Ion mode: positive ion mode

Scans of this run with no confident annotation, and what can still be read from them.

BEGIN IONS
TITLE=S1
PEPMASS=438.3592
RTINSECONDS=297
98.0612 4 C5H8NO+
101.0597 10 C5H9O2+
114.0930 5
142.0865 65 C7H12NO2+
143.0891 6
158.0927 3
160.0969 100 C7H14NO3+
161.0998 10
266.2844 5 C18H36N+
385.3107 2
420.3462 2
438.3590 4 C26H48NO4+ (precursor)
END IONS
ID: Ion C26H48NO4+, likely [M+H]+ of C26H47NO4; structure open.

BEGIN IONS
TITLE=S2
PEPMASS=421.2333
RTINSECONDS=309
139.8896 5
141.0938 6
146.9825 46 C2H5NaO4P+
203.0430 19
221.0553 36 C6H15NaO5P+
321.1443 58 C12H27NaO6P+
322.1477 4
351.1868 6
419.1843 41
419.2842 7
421.2320 100 C18H39NaO7P+ (precursor)
END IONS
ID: Tentatively Tri(butoxyethyl)phosphate, CCCCOCCOP(=O)(OCCOCCCC)OCCOCCCC (C18H39O7P, [M+Na]+). Class: Organic phosphoric acids and derivatives. This scan alone may not settle the call.
Possible structures for C18H39O7P [M+Na]+ (probability): 57% Tri(butoxyethyl)phosphate, CCCCOCCOP(=O)(OCCOCCCC)OCCOCCCC; 43% not listed

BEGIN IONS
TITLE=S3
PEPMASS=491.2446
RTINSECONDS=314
131.0513 6
133.0658 8 C9H9O+
137.0604 100 C8H9O2+
138.0631 10
151.0759 7 C9H11O2+
155.0089 10
159.0819 6
163.0777 6
175.0742 11
189.0921 15 C12H13O2+
205.1230 10 C13H17O2+
243.1384 5 C16H19O2+
251.0269 5
299.1287 12 C18H19O4+
END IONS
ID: Ion formula probably C30H35O6+.

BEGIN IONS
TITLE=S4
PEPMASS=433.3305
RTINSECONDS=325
147.1173 29 C11H15+
151.0750 27 C9H11O2+
159.1182 15
161.1329 24 C12H17+
253.1956 18
255.2108 94 C19H27+
256.2134 19
273.2209 100 C19H29O+
274.2265 21
370.3481 40
371.3492 16
387.3745 15
414.3386 21
415.3254 20
END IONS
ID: Ion formula probably C27H45O4+.

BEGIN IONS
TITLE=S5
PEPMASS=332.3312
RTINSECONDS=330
91.0547 12 C7H7+
92.0575 3
93.0700 4
104.0631 2
117.0704 4
119.0857 100 C9H11+
120.0883 8
122.1031 2
212.2375 13 C14H30N+
213.2415 4
214.2513 6
332.3333 11 C23H42N+ (precursor)
END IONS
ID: Likely dodecyl-[(4-ethylphenyl)methyl]-dimethylazanium, CCCCCCCCCCCC[N+](C)(C)Cc1ccc(CC)cc1 or a close isomer (C23H42N, [M]+). Class: Benzene and substituted derivatives.
Possible structures for C23H42N [M]+ (probability): 71% dodecyl-[(4-ethylphenyl)methyl]-dimethylazanium, CCCCCCCCCCCC[N+](C)(C)Cc1ccc(CC)cc1; 29% not listed

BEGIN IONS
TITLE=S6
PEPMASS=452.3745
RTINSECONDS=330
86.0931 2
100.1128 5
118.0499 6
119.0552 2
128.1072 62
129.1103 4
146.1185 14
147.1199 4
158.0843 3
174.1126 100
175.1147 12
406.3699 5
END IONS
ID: Ranked ion formulas (unconfirmed): C27H50NO4+ (score 0.90, explains 54%). If right, neutral C27H49NO4, [M+H]+. If C27H50NO4+: peaks explained: 406.3699 C26H48NO2+, 174.1126 C8H16NO3+, 146.1185 C7H16NO2+, 128.1072 C7H14NO+, 118.0499 C4H8NO3+, 100.1128 C6H14N+. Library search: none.

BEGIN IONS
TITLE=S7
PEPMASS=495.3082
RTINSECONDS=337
95.0866 4 C7H11+
98.9842 31 H4O4P+
109.0996 5
155.0106 100 C3H8O5P+
156.0128 3
157.0156 4
165.1637 4 C12H21+
173.0217 17 C3H10O6P+
229.0491 14
END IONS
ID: Ion C24H48O8P+, likely [M+H]+ of C24H47O8P; structure open. Class: Glycerophospholipids.

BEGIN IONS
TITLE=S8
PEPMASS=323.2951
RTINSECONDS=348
81.0706 78 C6H9+
91.0547 34 C7H7+
93.0702 49 C7H9+
95.0860 85 C7H11+
105.0708 31 C8H9+
107.0862 55 C8H11+
109.1014 49 C8H13+
119.0855 29 C9H11+
121.1019 50 C9H13+
133.1013 28 C10H13+
135.1177 48 C10H15+
137.0597 52
151.0757 100
203.1071 26
END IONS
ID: Ion formula probably C21H39O2+.

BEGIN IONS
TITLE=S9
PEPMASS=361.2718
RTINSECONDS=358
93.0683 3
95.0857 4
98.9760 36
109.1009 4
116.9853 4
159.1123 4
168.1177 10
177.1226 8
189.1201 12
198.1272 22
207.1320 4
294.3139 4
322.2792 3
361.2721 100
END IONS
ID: Low-mass fragments fit 109.1009 C8H13+, 95.0857 C7H11+. No confident formula. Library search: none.

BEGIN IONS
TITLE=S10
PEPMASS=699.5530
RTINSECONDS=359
198.1272 3
358.2632 14
358.7648 6
359.2658 2
361.2719 100 C21H38NaO3+
362.2750 23
363.2790 4
END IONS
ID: Ion formula probably C42H76NaO6+.

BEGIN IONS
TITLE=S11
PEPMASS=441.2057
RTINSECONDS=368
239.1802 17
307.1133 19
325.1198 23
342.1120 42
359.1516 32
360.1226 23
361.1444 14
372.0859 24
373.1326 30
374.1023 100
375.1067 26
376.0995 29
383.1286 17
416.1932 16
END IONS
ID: Reads as metal adduct ion.

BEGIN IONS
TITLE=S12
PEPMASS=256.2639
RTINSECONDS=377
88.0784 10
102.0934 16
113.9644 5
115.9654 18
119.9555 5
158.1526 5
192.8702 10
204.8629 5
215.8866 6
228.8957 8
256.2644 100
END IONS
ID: The ion is C16H34NO+. This scan alone may not settle the call.

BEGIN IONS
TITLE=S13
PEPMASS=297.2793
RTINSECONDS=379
79.0554 21
81.0719 9
83.0496 12 C5H7O+
83.0851 9 C6H11+
87.0445 29 C4H7O2+
91.0544 12 C7H7+
93.0698 29 C7H9+
95.0858 27 C7H11+
109.1004 13 C8H13+
121.1018 14 C9H13+
149.1328 12 C11H17+
279.2704 100
280.2726 21
297.2780 60 C19H37O2+ (precursor)
END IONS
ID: Ion C19H37O2+, likely [M+H]+ of C19H36O2; structure open.

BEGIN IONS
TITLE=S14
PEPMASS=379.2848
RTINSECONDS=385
79.0527 13
87.0438 13 C4H7O2+
91.0559 14
95.0507 66
95.0860 16 C7H11+
105.0681 12
107.0505 13
107.0851 13 C8H11+
113.0602 100 C6H9O2+
119.0860 14 C9H11+
131.0863 20 C10H11+
135.1177 17 C10H15+
145.1011 15 C11H13+
219.2115 16 C16H27+
END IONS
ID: Ion formula probably C23H39O4+.
Possible structures for C23H38O4 [M+H]+ (probability): 49% Persenone A, CCCCCC=CCC=CCCCCCC=CC(=O)CC(O)COC(C)=O; 51% not listed

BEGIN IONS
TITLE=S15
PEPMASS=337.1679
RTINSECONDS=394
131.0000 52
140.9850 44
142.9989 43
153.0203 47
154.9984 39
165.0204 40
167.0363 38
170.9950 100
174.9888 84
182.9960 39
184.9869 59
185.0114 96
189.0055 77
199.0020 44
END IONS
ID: Reads as metal adduct ion.

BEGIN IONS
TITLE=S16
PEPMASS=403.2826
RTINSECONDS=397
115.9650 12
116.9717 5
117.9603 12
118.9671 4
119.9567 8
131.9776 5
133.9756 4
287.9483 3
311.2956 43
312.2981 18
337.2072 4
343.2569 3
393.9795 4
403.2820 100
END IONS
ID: The ion is C23H40NaO4+. This scan alone may not settle the call.

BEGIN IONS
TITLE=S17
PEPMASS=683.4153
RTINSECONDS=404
339.2510 7 C18H36NaO4+
341.2668 10 C18H38NaO4+
343.1509 2
365.1353 7 C20H22NaO5+
680.5336 5
681.5416 3
683.4143 100 C38H60NaO9+ (precursor)
END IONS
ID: Ion formula probably C38H60NaO9+.

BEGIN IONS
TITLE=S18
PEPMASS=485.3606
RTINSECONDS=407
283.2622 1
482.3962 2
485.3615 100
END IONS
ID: The ion is C29H50NaO4+. This ion alone may not settle the call.

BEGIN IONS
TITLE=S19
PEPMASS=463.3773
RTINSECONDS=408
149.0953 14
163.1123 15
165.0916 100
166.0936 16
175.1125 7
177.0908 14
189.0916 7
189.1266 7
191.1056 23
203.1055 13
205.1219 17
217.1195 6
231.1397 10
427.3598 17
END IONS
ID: Low-mass fragments fit 165.0916 C10H13O2+, 163.1123 C11H15O+. Ranked ion formulas (unconfirmed): C29H51O4+ (score 0.28, explains 42%). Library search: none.

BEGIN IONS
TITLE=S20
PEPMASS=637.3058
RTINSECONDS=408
147.1170 7 C11H15+
239.0473 5 C11H12O4P+
295.1099 3
337.0244 32 C11H15O8P2+
338.0278 4
393.0870 35 C15H23O8P2+
394.0906 6
469.1182 8 C21H27O8P2+
525.1810 38 C25H35O8P2+
526.1832 11
581.2430 100 C29H43O8P2+ (C4H8 lost)
582.2468 33
583.2490 6
637.3052 32 C33H51O8P2+ (precursor)
END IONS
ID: Ion formula probably C33H51O8P2+.
Possible structures for C33H50O8P2 [M+H]+ (probability): 47% CC(C)(C)c1ccc(OP2(=O)OCC3(CO2)COP(=O)(Oc2ccc(C(C)(C)C)cc2C(C)(C)C)OC3)c(C(C)(C)C)c1; 53% not listed

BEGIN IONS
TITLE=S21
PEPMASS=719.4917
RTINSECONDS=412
93.0709 1 C7H9+
161.1295 1
195.0012 1
306.2826 1
321.2573 1 C24H33+
357.1519 1
357.2775 1
386.7852 1
414.2967 1
659.2792 1
660.2814 1
719.4919 100 C36H72NaO12+ (precursor)
END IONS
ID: The ion is C36H72NaO12+. Class: Fatty Acyls. This ion alone may not settle the call.

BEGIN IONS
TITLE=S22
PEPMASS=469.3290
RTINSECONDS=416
123.0421 3
126.0221 6
135.1159 2
187.0371 100 C9H8NaO3+
188.0408 15
205.0476 5 C9H10NaO4+
311.2978 3
324.2744 2
357.2834 3
368.3493 2
401.2967 5
403.2815 7 C23H40NaO4+ (C5H6 lost)
469.3263 21 C28H46NaO4+ (precursor)
END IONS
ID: Ion formula probably C28H46NaO4+. This ion alone may not settle the call.

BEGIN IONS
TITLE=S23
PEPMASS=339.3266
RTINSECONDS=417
81.0709 41 C6H9+
83.0858 82 C6H11+
93.0708 39 C7H9+
95.0864 68 C7H11+
97.0650 35 C6H9O+
97.1012 56 C7H13+
107.0854 57 C8H11+
109.1018 59 C8H13+
121.1017 100 C9H13+
135.1173 93 C10H15+
139.1124 41 C9H15O+
149.1334 56 C11H17+
163.1488 51 C12H19+
177.1650 33 C13H21+
END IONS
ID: Ion C22H43O2+, likely [M+H]+ of C22H42O2; structure open.

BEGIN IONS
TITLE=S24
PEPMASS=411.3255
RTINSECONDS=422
119.0880 7
145.1002 11
147.0792 7
173.0968 90 C12H13O+
174.0991 15
175.1110 22
191.1066 100 C12H15O2+
192.1091 14
213.1254 14
215.1434 9 C15H19O+
250.1769 12
393.3159 25 C28H41O+ (H2O lost)
394.3205 8
411.3234 9 C28H43O2+ (precursor)
END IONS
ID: Ion formula probably C28H43O2+. This scan alone may not settle the call.
Possible structures (probability): 9% C=C(CCC(C)C1CCC2C3=C(CCC21C)C1(C)CCC(O)CC1=CC3=O)C(C)C as [M+H]+ (in silico); 5% Ergosterol peroxide, CC(C)C(C)C=CC(C)C1CCC2C1(C)CCC1C23C=CC2(CC(O)CCC12C)OO3 as [M+H-H2O]+; 86% not listed

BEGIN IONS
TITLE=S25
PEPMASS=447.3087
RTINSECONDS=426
151.0808 3
165.0921 15 C10H13O2+
166.0932 3
387.2889 12
388.2906 6
447.3076 100 C25H44NaO5+ (precursor)
END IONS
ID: Ion formula probably C25H44NaO5+.
Possible structures for C25H44O5 [M+Na]+ (probability): 10% C=C(CCCC(C)CCCCC1(C)CCCC(C)(C)O1)C(COC(C)=O)OC(C)=O (in silico); 5% C=C(CCCCC(C)CCCC1(C)CCCC(C)(C)O1)C(COC(C)=O)OC(C)=O (in silico); 85% not listed

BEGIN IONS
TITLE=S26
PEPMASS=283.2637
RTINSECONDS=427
79.0550 41 C6H7+
83.0863 36 C6H11+
93.0707 35 C7H9+
95.0862 53 C7H11+
97.0653 41 C6H9O+
97.1013 74 C7H13+
107.0866 84 C8H11+
109.1032 40
111.0801 38 C7H11O+
121.1018 100 C9H13+
135.1169 65 C10H15+
139.1131 39
149.1329 44 C11H17+
153.1284 31 C10H17O+
END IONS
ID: Ion C18H35O2+, likely [M+H]+ of C18H34O2; structure open.

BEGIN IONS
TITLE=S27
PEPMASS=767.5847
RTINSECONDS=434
309.2615 8
337.2541 6 C24H33O+
339.2678 5 C24H35O+
355.2643 20 C24H35O2+
356.2649 6
357.2794 100 C24H37O2+
358.2836 23
359.2846 4
373.2737 5 C24H37O3+
464.2832 5
488.2831 7
489.2821 4
729.5458 6
730.5500 4
END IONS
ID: Tentatively CC(CCC(=O)OC1CCC2(C)C(CCC3C2CC(O)C2(C)C(C(C)CCC(=O)O)CCC32)C1)C1CCC2C3CCC4CC(O)CCC4(C)C3CC(O)C12C or a related isomer (C48H78O7, [M+H]+). Class: Steroids and steroid derivatives.
Possible structures for C48H78O7 [M+H]+ (probability): 12% CC(CCC(=O)OC1CCC2(C)C(C1)CC(O)C1C2CCC2(C)C(C(C)CCC(=O)O)CCC12)C1CCC2C3C(O)CC4CC(O)CCC4(C)C3CCC12C; 8% CC(CCC(=O)OC1CCC2(C)C(CCC3C2CC(O)C2(C)C(C(C)CCC(=O)O)CCC32)C1)C1CCC2C3CCC4CC(O)CCC4(C)C3CC(O)C12C; 3% CC(CCC(=O)O)C1CCC2C3C(O)CC4CC(OC(=O)CCC(C)C5CCC6C7CCC8CC(O)CCC8(C)C7CC(O)C56C)CCC4(C)C3CCC12C; 3% CC(CCC(=O)OC1CCC2(C)C(C1)CC(O)C1C2CCC2(C)C(C(C)CCC(=O)O)CCC12)C1CCC2C3CC(O)C4CC(O)CCC4(C)C3CCC12C; 3% CC(CCC(=O)OC1CC2CC(O)CCC2(C)C2CCC3(C)C(C(C)CCC(=O)O)CCC3C12)C1CCC2C3C(O)CC4CC(O)CCC4(C)C3CCC12C; 71% not listed

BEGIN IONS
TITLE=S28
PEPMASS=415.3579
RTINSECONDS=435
123.0808 6 C8H11O+
151.0758 100 C9H11O2+
152.0793 12
163.1141 3
165.0916 3
173.0988 2
177.0928 6
191.1067 22 C12H15O2+
192.1113 4
205.1242 5
END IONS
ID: Ion C28H47O2+, likely [M+H]+ of C28H46O2; structure open.
Possible structures for C28H46O2 [M+H]+ (probability): 28% CC(C)=CCCC(C)CCCC(C)CCCC1(C)CCc2cc(O)c(C)c(C)c2O1; 13% CC(C)=CCCC(C)CCCC(C)CCCC1(C)CCc2c(C)c(O)cc(C)c2O1; 59% not listed

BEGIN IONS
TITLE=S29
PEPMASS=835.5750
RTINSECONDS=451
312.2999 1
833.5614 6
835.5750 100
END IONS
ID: Ion formula probably C42H84NaO14+. This ion alone may not settle the call.
